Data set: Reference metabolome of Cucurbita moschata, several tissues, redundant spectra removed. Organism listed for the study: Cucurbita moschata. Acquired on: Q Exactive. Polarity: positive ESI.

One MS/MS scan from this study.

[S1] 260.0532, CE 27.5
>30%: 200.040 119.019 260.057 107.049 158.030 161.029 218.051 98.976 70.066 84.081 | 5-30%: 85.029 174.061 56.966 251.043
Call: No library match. No formula scored well. By mass alone: 107.049 C7H7O+, 85.029 C4H5O2+.
